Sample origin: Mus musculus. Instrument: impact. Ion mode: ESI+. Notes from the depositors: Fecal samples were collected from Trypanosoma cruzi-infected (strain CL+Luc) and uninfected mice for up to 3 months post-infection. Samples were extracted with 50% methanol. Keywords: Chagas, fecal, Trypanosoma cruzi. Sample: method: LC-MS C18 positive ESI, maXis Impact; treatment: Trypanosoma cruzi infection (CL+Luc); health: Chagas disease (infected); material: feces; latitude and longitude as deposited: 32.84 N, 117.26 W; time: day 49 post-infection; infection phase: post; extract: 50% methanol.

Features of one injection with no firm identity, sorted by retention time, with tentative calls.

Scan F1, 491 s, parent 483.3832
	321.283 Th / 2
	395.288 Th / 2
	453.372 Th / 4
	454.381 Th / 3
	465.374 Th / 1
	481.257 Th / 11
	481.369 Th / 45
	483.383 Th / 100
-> Ion formula probably C30H52NaO3+. This scan alone may not settle the call.

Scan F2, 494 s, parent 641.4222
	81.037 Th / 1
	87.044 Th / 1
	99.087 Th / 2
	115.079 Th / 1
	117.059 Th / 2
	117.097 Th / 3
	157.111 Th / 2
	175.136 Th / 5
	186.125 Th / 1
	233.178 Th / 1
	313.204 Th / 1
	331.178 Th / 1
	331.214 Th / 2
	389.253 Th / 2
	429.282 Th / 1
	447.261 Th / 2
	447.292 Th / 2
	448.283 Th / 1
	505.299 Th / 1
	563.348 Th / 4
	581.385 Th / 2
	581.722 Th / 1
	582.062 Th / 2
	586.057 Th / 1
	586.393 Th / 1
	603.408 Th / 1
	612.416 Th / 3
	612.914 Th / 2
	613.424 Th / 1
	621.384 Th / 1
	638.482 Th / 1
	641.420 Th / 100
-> Precursor loses CO to 613.424. Low-mass fragments fit 87.044 C4H7O2+. No formula scored well. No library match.

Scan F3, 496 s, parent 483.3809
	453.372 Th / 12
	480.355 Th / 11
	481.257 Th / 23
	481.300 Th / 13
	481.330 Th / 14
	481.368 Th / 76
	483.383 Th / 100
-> Ion formula probably C30H52NaO3+. This scan alone may not settle the call.

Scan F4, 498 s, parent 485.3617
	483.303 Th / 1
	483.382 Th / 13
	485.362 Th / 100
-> Ion formula C29H50NaO4+; adduct and structure open. This ion alone may not settle the call.

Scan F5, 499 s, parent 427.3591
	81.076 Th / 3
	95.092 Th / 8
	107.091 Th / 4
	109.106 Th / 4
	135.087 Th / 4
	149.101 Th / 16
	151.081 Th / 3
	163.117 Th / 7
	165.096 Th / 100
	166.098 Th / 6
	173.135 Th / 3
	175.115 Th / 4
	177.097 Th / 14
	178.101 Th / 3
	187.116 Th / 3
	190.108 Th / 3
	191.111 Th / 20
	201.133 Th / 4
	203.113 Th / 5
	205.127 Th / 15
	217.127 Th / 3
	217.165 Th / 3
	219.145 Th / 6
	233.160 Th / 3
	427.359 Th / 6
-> Ion formula C29H47O2+; adduct and structure open. This scan alone may not settle the call. Some main peaks are unassigned, so the spectrum may be mixed.

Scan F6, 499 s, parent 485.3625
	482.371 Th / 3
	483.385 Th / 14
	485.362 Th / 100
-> Ion formula C29H50NaO4+; adduct and structure open. This ion alone may not settle the call.

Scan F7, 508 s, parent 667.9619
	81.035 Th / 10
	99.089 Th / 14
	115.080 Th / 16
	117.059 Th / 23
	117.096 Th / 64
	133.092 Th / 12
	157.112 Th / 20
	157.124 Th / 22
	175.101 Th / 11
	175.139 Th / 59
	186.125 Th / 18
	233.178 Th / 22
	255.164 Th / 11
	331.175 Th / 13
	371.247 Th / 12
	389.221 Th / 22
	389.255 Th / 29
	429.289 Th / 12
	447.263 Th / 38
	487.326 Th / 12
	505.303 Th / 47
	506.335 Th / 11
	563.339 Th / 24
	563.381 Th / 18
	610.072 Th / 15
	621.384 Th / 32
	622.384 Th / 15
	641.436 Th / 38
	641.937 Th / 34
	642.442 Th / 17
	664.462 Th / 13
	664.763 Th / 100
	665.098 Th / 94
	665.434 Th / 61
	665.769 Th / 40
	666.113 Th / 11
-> Low-mass fragments fit 157.124 C9H17O2+, 81.035 C5H5O+. No formula scored well. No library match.

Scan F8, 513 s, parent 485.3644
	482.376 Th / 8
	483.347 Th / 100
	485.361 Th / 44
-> Ion formula probably C29H50NaO4+. This ion alone may not settle the call.

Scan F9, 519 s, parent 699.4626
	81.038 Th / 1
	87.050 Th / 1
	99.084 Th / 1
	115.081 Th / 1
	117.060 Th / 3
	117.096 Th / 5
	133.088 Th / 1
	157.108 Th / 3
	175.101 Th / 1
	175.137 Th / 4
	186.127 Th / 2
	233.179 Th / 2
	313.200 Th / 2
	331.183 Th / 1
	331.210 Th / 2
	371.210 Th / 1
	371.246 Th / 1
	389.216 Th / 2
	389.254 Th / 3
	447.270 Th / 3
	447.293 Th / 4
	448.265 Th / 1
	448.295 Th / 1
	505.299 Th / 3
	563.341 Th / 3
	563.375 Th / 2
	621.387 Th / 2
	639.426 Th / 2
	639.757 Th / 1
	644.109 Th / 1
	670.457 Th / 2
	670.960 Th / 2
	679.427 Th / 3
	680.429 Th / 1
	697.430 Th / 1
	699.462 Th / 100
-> No formula scored well. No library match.

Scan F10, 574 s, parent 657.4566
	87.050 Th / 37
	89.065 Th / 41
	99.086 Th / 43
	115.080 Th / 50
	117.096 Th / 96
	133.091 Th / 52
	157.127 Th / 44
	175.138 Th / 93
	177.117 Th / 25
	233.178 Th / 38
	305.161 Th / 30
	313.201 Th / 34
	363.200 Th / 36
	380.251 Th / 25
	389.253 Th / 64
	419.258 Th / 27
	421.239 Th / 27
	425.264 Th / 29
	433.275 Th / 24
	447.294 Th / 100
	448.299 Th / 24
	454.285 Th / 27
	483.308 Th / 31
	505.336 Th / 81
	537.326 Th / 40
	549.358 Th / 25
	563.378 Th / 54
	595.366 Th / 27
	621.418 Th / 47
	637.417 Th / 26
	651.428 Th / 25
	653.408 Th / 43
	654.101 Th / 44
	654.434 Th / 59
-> Ion formula probably C34H66NaO10+. The call may need more than this one scan. Some main peaks are unassigned, so the spectrum may be mixed.

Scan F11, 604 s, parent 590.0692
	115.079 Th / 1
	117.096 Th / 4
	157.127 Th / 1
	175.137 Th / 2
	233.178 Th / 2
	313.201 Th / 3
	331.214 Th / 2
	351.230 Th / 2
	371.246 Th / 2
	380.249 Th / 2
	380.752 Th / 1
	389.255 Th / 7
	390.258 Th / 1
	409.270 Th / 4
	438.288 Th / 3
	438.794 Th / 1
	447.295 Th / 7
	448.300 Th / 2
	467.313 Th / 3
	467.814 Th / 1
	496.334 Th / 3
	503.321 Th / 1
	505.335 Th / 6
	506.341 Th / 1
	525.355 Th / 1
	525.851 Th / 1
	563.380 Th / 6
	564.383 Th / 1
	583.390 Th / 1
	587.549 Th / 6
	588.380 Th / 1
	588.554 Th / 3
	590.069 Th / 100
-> Reads as inorganic or metal-containing ion. This scan alone may not settle the call.

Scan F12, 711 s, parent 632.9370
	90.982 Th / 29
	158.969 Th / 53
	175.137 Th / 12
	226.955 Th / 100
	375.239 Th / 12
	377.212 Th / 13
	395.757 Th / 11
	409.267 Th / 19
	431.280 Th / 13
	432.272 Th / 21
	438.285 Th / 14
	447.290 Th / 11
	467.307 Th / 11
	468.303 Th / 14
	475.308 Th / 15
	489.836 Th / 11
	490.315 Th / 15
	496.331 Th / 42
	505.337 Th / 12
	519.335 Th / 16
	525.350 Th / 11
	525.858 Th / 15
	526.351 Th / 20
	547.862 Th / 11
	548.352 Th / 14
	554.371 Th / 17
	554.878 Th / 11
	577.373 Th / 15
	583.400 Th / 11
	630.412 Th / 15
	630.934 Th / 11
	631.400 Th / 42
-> Reads as inorganic or metal-containing ion. This scan alone may not settle the call.

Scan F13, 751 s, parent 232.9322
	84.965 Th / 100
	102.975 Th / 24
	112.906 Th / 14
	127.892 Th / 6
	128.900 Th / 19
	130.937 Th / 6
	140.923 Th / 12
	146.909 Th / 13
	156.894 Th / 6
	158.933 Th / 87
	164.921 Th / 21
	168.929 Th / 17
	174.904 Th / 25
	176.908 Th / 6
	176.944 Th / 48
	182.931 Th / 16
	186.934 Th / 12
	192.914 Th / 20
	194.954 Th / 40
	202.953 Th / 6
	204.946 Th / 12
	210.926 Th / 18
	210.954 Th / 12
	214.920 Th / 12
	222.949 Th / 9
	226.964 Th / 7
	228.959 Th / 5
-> Reads as inorganic or metal-containing ion.
